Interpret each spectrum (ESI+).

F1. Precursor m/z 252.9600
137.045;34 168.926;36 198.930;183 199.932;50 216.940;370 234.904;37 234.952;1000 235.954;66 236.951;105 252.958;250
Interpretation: Reads as inorganic or metal-containing ion. RT 2.2 min.

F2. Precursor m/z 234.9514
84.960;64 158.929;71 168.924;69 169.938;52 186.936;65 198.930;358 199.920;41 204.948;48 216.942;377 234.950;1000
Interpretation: Reads as inorganic or metal-containing ion. RT 2.5 min.

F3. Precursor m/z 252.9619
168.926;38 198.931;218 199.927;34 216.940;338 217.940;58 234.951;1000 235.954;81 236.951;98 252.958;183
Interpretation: Reads as inorganic or metal-containing ion. RT 2.8 min.

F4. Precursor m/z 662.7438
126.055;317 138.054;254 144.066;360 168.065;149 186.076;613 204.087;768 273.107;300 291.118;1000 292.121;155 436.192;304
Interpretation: By mass alone: 144.066 C6H10NO3+, 126.055 C6H8NO2+. RT 3.0 min.

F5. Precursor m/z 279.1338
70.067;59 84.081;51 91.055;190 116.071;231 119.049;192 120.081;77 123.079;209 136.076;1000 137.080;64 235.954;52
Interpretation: Tentatively tyrosyl-proline, NC(Cc1ccc(O)cc1)C(=O)N1CCCC1C(=O)O or a related isomer (C14H18N2O4, [M+H]+). RT 3.0 min.
Ranked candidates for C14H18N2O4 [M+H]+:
tyrosyl-proline, NC(Cc1ccc(O)cc1)C(=O)N1CCCC1C(=O)O (0.63)
NC(Cc1ccccc1)C(=O)N1CC(O)CC1C(=O)O (0.04)
something else (0.33)
Peak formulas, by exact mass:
84.081 C5H10N+
91.055 C7H7+
116.071 C5H10NO2+
119.049 C8H7O+
120.081 C8H10N+
136.076 C8H10NO+

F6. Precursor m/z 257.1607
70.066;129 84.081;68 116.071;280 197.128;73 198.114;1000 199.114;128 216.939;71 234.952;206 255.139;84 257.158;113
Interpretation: By mass alone: 84.081 C5H10N+. RT 3.1 min.

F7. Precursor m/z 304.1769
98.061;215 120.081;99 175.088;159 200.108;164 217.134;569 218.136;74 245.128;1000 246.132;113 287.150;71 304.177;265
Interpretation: Likely N=C(N)NCCCC1NC(=O)C(Cc2ccccc2)NC1=O or a close isomer (C15H21N5O2, [M+H]+). RT 3.1 min.
Ranked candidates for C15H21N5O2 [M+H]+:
N=C(N)NCCCC1NC(=O)C(Cc2ccccc2)NC1=O (0.74)
something else (0.26)
Peak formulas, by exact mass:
98.061 C5H8NO+
120.081 C8H10N+
175.088 C10H11N2O+
200.108 C13H14NO+
217.134 C13H17N2O+
245.128 C14H17N2O2+
287.150 C15H19N4O2+
304.177 precursor

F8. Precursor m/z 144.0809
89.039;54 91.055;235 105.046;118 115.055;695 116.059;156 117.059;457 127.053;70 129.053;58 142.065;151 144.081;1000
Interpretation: The ion is C10H10N+. RT 3.1 min.

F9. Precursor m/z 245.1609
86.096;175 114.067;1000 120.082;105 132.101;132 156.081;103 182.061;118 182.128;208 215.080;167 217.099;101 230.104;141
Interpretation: Likely formula C10H20N4O3 ([M+H]+, ion C10H21N4O3+). This scan alone may not settle the call. RT 3.2 min.
Ranked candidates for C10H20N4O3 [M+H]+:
CCC(C)C(NC(=O)CN(C)C(=N)N)C(=O)O (0.10)
CC(C)CC(NC(=O)CN(C)C(=N)N)C(=O)O (0.09)
something else (0.81)
Peak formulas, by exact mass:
86.096 C5H12N+
114.067 C4H8N3O+
182.128 C9H16N3O+

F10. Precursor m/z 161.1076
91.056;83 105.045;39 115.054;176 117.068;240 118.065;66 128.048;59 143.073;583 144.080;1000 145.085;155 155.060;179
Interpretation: [M+H]+ of C10H12N2, probably Tryptamine, NCCc1c[nH]c2ccccc12. RT 3.2 min.
Ranked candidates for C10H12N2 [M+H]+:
Tryptamine, NCCc1c[nH]c2ccccc12 (0.83)
something else (0.17)
Peak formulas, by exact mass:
115.054 C9H7+
118.065 C8H8N+
143.073 C10H9N+•
144.080 C10H10N+

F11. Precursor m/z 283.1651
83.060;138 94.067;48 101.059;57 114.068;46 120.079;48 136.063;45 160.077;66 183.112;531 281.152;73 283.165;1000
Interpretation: Likely formula C14H22N2O4 ([M+H]+, ion C14H23N2O4+). This scan alone may not settle the call. RT 3.2 min.
Peak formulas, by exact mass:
83.060 C4H7N2+
183.112 C9H15N2O2+
283.165 precursor

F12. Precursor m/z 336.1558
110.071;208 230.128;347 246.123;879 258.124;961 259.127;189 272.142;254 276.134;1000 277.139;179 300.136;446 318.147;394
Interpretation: Likely formula C16H21N3O5 ([M+H]+, ion C16H22N3O5+). RT 3.2 min.
Peak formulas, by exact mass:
110.071 C5H8N3+
246.123 C13H16N3O2+
258.124 C14H16N3O2+
276.134 C14H18N3O3+

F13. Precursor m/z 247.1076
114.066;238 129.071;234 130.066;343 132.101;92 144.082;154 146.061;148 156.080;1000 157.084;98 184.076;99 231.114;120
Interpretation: Best ion formula, uncertain: C13H15N2O3+. This scan alone may not settle the call. RT 3.2 min.

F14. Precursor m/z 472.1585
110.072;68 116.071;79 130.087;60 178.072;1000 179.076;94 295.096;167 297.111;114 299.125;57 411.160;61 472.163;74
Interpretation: Likely formula C20H21N7O7 ([M+H]+, ion C20H22N7O7+). Likely class: Carboxylic acids and derivatives. RT 3.2 min.
Ranked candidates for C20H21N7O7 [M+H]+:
10-Formyldihydrofolate, Nc1nc2c(c(=O)[nH]1)N=C(CN(C=O)c1ccc(C(=O)NC(CCC(=O)O)C(=O)O)cc1)CN2 (0.47)
Nc1nc2c(c(=O)[nH]1)N1C(=O)N(c3ccc(C(=O)NC(CCC(=O)O)C(=O)O)cc3)CC1CN2 (0.04)
something else (0.49)
Peak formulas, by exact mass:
110.072 C5H8N3+
116.071 C5H10NO2+
130.087 C6H12NO2+
178.072 C7H8N5O+
295.096 C16H13N3O3+•
297.111 C14H13N6O2+
472.163 precursor

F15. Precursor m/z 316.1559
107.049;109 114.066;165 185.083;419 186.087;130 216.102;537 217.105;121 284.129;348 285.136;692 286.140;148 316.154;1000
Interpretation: Losses from the precursor: CH4O to 284.129. By mass alone: 114.066 C4H8N3O+, 107.049 C7H7O+. RT 3.2 min.

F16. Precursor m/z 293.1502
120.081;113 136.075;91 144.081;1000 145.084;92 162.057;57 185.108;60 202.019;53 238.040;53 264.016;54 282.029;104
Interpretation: By mass alone: 144.081 C10H10N+, 120.081 C8H10N+. RT 3.3 min.

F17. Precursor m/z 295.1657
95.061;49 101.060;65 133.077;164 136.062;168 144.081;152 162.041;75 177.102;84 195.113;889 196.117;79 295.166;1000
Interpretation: Best ion formula, uncertain: C15H23N2O4+. RT 3.3 min.
Peak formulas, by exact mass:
95.061 C5H7N2+
101.060 C5H9O2+
133.077 C8H9N2+
136.062 C7H8N2O+•
144.081 C10H10N+
177.102 C10H13N2O+
195.113 C10H15N2O2+
295.166 precursor

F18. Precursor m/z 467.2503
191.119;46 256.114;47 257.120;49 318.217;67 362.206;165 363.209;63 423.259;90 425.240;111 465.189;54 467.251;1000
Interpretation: Losses from the precursor: C2H2O to 425.240. RT 3.4 min.

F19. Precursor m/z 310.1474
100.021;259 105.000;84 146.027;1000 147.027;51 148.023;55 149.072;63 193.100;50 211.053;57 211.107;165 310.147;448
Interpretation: Likely formula C16H23NO3S ([M+H]+, ion C16H24NO3S+). This scan alone may not settle the call. RT 3.4 min.
Ranked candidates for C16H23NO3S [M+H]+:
CCC(C)(C)c1ccc(OCC2NC(C(=O)O)CS2)cc1 (0.21)
Cc1ccc(C(C)(C)C)c(OCC2NC(C(=O)O)CS2)c1 (0.04)
something else (0.75)
Peak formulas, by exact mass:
100.021 C4H6NS+
105.000 C3H5O2S+
146.027 C5H8NO2S+
147.027 C9H7S+
310.147 precursor

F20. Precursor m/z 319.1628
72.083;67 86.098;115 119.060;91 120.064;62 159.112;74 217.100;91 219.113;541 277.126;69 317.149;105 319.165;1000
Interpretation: Best ion formula, uncertain: C15H24N2NaO4+. RT 3.4 min.

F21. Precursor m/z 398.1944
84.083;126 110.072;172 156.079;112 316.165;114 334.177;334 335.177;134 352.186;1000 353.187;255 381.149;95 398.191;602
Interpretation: By mass alone: 110.072 C5H8N3+. RT 3.4 min.

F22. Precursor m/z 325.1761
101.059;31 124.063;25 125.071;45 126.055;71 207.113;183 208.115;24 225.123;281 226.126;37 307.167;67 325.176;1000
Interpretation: Best ion formula, uncertain: C16H25N2O5+. This scan alone may not settle the call. RT 3.5 min.
Peak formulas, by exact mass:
101.059 C5H9O2+
125.071 C6H9N2O+
126.055 C6H8NO2+
207.113 C11H15N2O2+
225.123 C11H17N2O3+
325.176 precursor

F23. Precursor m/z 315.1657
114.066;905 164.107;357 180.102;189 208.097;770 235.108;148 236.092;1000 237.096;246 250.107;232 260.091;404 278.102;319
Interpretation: By mass alone: 114.066 C4H8N3O+. RT 3.5 min.

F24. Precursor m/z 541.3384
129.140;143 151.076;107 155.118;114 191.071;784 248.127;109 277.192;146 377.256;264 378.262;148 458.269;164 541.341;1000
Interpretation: Likely formula C30H44N4O5 ([M+H]+, ion C30H45N4O5+). RT 3.6 min.
Peak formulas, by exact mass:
151.076 C9H11O2+
155.118 C8H15N2O+
191.071 C11H11O3+
248.127 C12H16N4O2+•
277.192 C16H25N2O2+
377.256 C20H33N4O3+
378.262 C20H34N4O3+•
541.341 precursor

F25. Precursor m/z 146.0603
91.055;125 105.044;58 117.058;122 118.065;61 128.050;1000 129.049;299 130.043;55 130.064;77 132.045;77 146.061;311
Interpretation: Best ion formula, uncertain: C9H8NO+. May be an in-source fragment. RT 3.6 min.
Peak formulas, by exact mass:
91.055 C7H7+
117.058 C8H7N+•
118.065 C8H8N+
128.050 C9H6N+
132.045 C8H6NO+
146.061 precursor

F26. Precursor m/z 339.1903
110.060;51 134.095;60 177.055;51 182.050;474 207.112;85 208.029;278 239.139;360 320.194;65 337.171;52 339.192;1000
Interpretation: By mass alone: 110.060 C6H8NO+. RT 3.8 min.

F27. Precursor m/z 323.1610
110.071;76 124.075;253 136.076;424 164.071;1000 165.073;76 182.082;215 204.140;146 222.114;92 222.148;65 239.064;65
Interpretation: The ion is C16H23N2O5+. This scan alone may not settle the call. RT 3.8 min.
Peak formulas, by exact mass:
124.075 C7H10NO+
136.076 C8H10NO+
164.071 C9H10NO2+
182.082 C9H12NO3+

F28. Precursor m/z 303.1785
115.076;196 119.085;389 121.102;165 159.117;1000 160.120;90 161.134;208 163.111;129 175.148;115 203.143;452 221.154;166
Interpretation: Formula candidates: C19H27OS+ (45% of fragment height). By mass alone: 159.117 C12H15+, 121.102 C9H13+, 119.085 C9H11+. RT 3.9 min.

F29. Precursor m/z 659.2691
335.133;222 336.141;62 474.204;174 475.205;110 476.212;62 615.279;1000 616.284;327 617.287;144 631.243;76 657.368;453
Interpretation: Likely formula C33H40N4O9 ([M+Na]+, ion C33H40N4NaO9+). Another ion of the same compound would help confirm this. RT 4.0 min.
Peak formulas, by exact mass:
475.205 C22H32N2NaO8+
615.279 C32H40N4NaO7+

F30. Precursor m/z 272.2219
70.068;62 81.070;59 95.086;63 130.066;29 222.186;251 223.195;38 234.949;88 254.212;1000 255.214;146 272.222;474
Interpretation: Tentatively COC(=O)CCCCCCCC1CCC(O)C(C)N1 (C15H29NO3, [M+H]+). RT 4.2 min.
Ranked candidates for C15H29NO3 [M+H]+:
COC(=O)CCCCCCCC1CCC(O)C(C)N1 (0.53)
something else (0.47)
Peak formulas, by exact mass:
81.070 C6H9+
95.086 C7H11+
222.186 C14H24NO+
254.212 C15H28NO2+
272.222 precursor

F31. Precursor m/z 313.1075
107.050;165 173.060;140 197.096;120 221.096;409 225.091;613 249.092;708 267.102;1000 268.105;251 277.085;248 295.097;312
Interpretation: Likely formula C18H16O5 ([M+H]+, ion C18H17O5+). RT 4.2 min.
Peak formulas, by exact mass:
107.050 C7H7O+
173.060 C11H9O2+
197.096 C14H13O+
221.096 C16H13O+
225.091 C15H13O2+
249.092 C17H13O2+
267.102 C17H15O3+
295.097 C18H15O4+

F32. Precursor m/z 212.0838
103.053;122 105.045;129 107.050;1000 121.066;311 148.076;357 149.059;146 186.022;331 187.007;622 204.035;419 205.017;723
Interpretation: By mass alone: 107.050 C7H7O+, 105.045 C6H5N2+. RT 4.4 min.

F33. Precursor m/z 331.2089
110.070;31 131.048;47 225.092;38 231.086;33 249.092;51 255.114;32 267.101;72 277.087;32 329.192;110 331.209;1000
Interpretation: No confident match or formula. RT 4.4 min.

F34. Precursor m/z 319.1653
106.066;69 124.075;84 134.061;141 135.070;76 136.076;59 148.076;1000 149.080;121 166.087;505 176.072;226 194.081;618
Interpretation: Likely formula C17H22N2O4 ([M+H]+, ion C17H23N2O4+). RT 4.4 min.
Peak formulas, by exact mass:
106.066 C7H8N+
124.075 C7H10NO+
134.061 C8H8NO+
136.076 C8H10NO+
148.076 C9H10NO+
166.087 C9H12NO2+
176.072 C10H10NO2+
194.081 C10H12NO3+

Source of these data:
Sample origin: Mus musculus
Mass spectrometer: maXis
Preparation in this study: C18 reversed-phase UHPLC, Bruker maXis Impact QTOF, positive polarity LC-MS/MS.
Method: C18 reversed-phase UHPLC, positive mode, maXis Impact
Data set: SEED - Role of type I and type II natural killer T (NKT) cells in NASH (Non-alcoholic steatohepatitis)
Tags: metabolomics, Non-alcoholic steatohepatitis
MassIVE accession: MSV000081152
